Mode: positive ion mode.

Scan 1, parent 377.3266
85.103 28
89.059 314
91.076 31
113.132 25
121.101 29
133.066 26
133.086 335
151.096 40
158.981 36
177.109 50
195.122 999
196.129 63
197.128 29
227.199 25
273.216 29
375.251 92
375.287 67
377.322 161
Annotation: [M+H]+ of C21H44O5; a weak lead is 2-[2-[2-(2-tridecoxyethoxy)ethoxy]ethoxy]ethanol, CCCCCCCCCCCCCOCCOCCOCCOCCO or something close to it. Eluted at 6.7 min.
Structure candidates for C21H44O5 [M+H]+, most likely first: 2-[2-[2-(2-tridecoxyethoxy)ethoxy]ethoxy]ethanol, CCCCCCCCCCCCCOCCOCCOCCOCCO (55%); 2-[2-[2-[2-(11-methyldodecoxy)ethoxy]ethoxy]ethoxy]ethanol, CC(C)CCCCCCCCCCOCCOCCOCCOCCO (4%); something else (41%)

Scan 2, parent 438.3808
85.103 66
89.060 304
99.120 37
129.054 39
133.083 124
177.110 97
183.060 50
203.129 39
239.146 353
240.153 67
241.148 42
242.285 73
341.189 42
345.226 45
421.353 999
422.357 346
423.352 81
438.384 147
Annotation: Losses from the precursor: NH3 to 421.353. Fragments with one fitting formula: 89.060 C4H9O2+. Eluted at 6.6 min.

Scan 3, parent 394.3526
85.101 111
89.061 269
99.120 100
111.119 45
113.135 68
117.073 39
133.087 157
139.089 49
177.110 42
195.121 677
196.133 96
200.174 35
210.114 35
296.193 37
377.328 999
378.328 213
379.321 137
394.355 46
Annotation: Best ion formula, uncertain: C21H48NO5+. This ion alone may not settle the call. Eluted at 6.7 min.

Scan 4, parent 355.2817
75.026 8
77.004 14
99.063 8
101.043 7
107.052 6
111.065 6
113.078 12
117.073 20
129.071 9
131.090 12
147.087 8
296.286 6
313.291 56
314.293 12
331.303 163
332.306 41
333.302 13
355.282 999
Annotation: Ion formula C21H39O4+; adduct and structure open. A better scan would help confirm this. Eluted at 6.8 min.

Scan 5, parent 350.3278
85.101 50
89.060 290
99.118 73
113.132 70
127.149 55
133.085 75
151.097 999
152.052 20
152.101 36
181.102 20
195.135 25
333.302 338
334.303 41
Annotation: Losses from the precursor: NH3 to 333.302. Ion C19H44NO4+, likely [M+NH4]+ of C19H40O4; structure open. A better scan would help confirm this. Eluted at 6.8 min.
Structure candidates for C19H40O4 [M+NH4]+, most likely first: 2-[2-(2-tridecoxyethoxy)ethoxy]ethanol, CCCCCCCCCCCCCOCCOCCOCCO (39%); something else (61%)

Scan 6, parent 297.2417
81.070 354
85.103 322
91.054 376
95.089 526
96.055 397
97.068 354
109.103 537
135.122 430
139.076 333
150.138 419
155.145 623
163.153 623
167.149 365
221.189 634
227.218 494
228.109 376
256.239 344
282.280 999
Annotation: Fragments with one fitting formula: 96.055 C4H6N3+, 91.054 C7H7+, 81.070 C6H9+. Eluted at 6.7 min.

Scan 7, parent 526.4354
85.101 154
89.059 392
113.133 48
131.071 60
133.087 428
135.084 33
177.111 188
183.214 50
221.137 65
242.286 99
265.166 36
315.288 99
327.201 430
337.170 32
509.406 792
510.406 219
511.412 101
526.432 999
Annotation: Losses from the precursor: NH3 to 509.406. Fragment formulas: 509.406 C27H57O8+, 327.201 C14H31O8+, 113.133 C8H17+, 85.101 C6H13+. Ion C27H60NO8+, likely [M+NH4]+ of C27H56O8; structure open. Class: Organooxygen compounds. Eluted at 6.7 min.
Structure candidates for C27H56O8 [M+NH4]+, most likely first: CCCCCCCCCCCCCOCCOCCOCCOCCOCCOCCOCCO (23%); CC(C)CCCCCCCCCCOCCOCCOCCOCCOCCOCCOCCO (16%); something else (61%)

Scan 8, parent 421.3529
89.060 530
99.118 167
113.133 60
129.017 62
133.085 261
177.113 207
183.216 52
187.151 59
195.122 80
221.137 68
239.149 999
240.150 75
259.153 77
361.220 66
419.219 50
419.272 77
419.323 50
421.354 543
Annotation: Ion C23H49O6+, likely [M+H]+ of C23H48O6; structure open. A better scan would help confirm this. Eluted at 6.8 min.

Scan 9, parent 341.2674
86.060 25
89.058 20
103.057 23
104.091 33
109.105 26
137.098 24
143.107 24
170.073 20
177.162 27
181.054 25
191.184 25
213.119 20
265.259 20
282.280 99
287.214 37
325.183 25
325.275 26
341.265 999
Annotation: Fragments with one fitting formula: 86.060 C4H8NO+. Eluted at 6.7 min.

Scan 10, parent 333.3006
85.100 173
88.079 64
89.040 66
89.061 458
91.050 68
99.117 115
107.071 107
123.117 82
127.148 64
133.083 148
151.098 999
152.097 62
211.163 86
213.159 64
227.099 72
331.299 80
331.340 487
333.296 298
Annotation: Assigned ions: 127.148 C9H19+, 123.117 C9H15+, 99.117 C7H15+, 85.100 C6H13+. Ion C19H41O4+, likely [M+H]+ of C19H40O4; structure open. Much of the strong signal is not assigned to this ion. Eluted at 6.8 min.

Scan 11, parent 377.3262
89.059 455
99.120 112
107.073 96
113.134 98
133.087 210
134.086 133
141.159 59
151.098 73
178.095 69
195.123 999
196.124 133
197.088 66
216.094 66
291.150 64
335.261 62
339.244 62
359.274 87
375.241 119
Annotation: Ion C21H45O5+, likely [M+H]+ of C21H44O5; structure open. Eluted at 6.7 min.
Structure candidates for C21H44O5 [M+H]+, most likely first: 2-[2-[2-(2-tridecoxyethoxy)ethoxy]ethoxy]ethanol, CCCCCCCCCCCCCOCCOCCOCCOCCO (38%); 2-[2-[2-(2-tridecan-7-yloxyethoxy)ethoxy]ethoxy]ethanol, CCCCCCC(CCCCCC)OCCOCCOCCOCCO (4%); 2-[2-[2-[2-(11-methyldodecoxy)ethoxy]ethoxy]ethoxy]ethanol, CC(C)CCCCCCCCCCOCCOCCOCCOCCO (4%); 2-[2-[2-(2-tridecan-6-yloxyethoxy)ethoxy]ethoxy]ethanol, CCCCCCCC(CCCCC)OCCOCCOCCOCCO (4%); 2-[2-[2-(2-tridecan-5-yloxyethoxy)ethoxy]ethoxy]ethanol, CCCCCCCCC(CCCC)OCCOCCOCCOCCO (3%); something else (47%)

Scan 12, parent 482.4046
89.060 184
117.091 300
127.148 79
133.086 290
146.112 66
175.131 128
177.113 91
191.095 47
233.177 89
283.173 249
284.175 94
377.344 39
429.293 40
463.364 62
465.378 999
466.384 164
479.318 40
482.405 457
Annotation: Losses from the precursor: NH3 to 465.378. Ion C25H56NO7+, likely [M+NH4]+ of C25H52O7; structure open. Class: Organooxygen compounds. A better scan would help confirm this. Eluted at 6.6 min.
Structure candidates for C25H52O7 [M+NH4]+, most likely first: CCCCCCCCCCCCCOCCOCCOCCOCCOCCOCCO (27%); CC(C)CCCCCCCCCCOCCOCCOCCOCCOCCOCCO (12%); something else (61%)

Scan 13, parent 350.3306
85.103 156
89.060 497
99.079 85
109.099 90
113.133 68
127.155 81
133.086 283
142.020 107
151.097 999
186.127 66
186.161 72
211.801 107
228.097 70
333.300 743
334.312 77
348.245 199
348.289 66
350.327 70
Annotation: Fragments with one fitting formula: 113.133 C8H17+, 89.060 C4H9O2+. Eluted at 6.7 min.

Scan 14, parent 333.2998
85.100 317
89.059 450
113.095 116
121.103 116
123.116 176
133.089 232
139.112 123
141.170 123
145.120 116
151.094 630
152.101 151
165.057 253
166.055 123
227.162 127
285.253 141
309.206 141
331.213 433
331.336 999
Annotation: Fragments: 139.112 C9H15O+, 123.116 C9H15+, 85.100 C6H13+. Best ion formula, uncertain: C19H41O4+. Eluted at 6.7 min.

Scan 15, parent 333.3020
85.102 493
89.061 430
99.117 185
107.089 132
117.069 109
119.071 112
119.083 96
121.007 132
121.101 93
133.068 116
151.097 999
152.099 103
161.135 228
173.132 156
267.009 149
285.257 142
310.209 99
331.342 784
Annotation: Ion formula C19H41O4+; adduct and structure open. A better scan would help confirm this. Eluted at 6.7 min.

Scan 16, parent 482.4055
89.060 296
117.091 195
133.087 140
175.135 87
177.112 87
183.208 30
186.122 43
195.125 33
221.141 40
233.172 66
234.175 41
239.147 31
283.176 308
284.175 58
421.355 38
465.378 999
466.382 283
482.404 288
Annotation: Losses from the precursor: NH3 to 465.378. Assigned ions: 465.378 C25H53O7+, 283.176 C12H27O7+, 117.091 C6H13O2+. Ion C25H56NO7+, likely [M+NH4]+ of C25H52O7; structure open. Class: Organooxygen compounds. Eluted at 6.7 min.
Structure candidates for C25H52O7 [M+NH4]+, most likely first: CCCCCCCCCCCCCOCCOCCOCCOCCOCCOCCO (33%); CC(C)CCCCCCCCCCOCCOCCOCCOCCOCCOCCO (15%); something else (52%)

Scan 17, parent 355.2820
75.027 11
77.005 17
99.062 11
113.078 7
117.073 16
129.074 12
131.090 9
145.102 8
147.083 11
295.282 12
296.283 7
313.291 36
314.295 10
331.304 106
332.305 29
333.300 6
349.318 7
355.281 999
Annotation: Best ion formula, uncertain: C21H39O4+. A better scan would help confirm this. Eluted at 6.8 min.

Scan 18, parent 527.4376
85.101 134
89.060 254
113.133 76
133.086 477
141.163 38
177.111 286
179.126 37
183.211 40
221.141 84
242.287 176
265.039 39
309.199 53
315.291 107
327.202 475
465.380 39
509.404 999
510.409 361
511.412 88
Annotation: Best ion formula, uncertain: C27H60NO8+. What was isolated is the M+1 isotope of that ion. Eluted at 6.7 min.

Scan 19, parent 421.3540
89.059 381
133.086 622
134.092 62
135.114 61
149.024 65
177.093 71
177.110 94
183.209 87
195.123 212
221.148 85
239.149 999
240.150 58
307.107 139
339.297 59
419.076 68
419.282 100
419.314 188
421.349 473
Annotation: Ion C23H49O6+, likely [M+H]+ of C23H48O6; structure open. A better scan would help confirm this. Eluted at 6.7 min.

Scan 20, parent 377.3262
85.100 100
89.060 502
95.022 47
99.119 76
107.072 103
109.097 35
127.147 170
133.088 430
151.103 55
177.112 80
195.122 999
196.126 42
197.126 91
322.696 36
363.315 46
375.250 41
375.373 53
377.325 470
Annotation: Best ion formula, uncertain: C21H45O5+. A better scan would help confirm this. Eluted at 6.8 min.
Structure candidates for C21H44O5 [M+H]+, most likely first: 2-[2-[2-(2-tridecoxyethoxy)ethoxy]ethoxy]ethanol, CCCCCCCCCCCCCOCCOCCOCCOCCO (24%); 2-[2-[2-(2-tridecan-7-yloxyethoxy)ethoxy]ethoxy]ethanol, CCCCCCC(CCCCCC)OCCOCCOCCOCCO (3%); 2-[2-[2-[2-(11-methyldodecoxy)ethoxy]ethoxy]ethoxy]ethanol, CC(C)CCCCCCCCCCOCCOCCOCCOCCO (3%); something else (70%)

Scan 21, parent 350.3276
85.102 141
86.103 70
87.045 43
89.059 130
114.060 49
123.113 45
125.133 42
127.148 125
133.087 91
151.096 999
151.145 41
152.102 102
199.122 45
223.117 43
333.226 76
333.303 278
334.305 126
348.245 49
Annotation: Fragments with one fitting formula: 127.148 C9H19+, 89.059 C4H9O2+, 85.102 C6H13+. Eluted at 6.7 min.

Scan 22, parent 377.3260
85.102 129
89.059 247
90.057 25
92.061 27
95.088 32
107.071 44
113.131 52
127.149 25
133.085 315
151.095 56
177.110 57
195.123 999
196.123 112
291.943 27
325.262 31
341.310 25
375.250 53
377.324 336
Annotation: Best ion formula, uncertain: C21H45O5+. A better scan would help confirm this. Eluted at 6.8 min.
Structure candidates for C21H44O5 [M+H]+, most likely first: 2-[2-[2-(2-tridecoxyethoxy)ethoxy]ethoxy]ethanol, CCCCCCCCCCCCCOCCOCCOCCOCCO (24%); 2-[2-[2-(2-tridecan-7-yloxyethoxy)ethoxy]ethoxy]ethanol, CCCCCCC(CCCCCC)OCCOCCOCCOCCO (3%); 2-[2-[2-[2-(11-methyldodecoxy)ethoxy]ethoxy]ethoxy]ethanol, CC(C)CCCCCCCCCCOCCOCCOCCOCCO (3%); something else (70%)

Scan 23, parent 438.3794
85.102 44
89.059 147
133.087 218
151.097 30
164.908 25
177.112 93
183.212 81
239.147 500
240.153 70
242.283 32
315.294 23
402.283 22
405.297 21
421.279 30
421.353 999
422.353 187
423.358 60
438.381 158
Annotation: Losses from the precursor: NH3 to 421.353. Fragments with one fitting formula: 89.059 C4H9O2+. Eluted at 6.7 min.

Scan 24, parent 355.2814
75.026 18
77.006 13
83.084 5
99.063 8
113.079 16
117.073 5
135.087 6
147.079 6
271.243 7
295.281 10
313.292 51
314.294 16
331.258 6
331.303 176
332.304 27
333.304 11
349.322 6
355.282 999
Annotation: Ion formula C19H40NaO4+; adduct and structure open. This ion alone may not settle the call. Eluted at 6.8 min.

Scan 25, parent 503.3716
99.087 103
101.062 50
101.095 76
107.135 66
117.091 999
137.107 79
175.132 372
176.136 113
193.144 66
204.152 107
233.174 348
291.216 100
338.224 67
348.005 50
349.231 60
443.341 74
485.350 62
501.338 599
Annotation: Best ion formula, uncertain: C31H51O5+. A better scan would help confirm this. Eluted at 6.8 min.

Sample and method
Acquired on: maXis
Study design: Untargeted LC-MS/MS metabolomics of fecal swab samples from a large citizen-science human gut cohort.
Run type: blank
Project: AmericanGut3K dataset
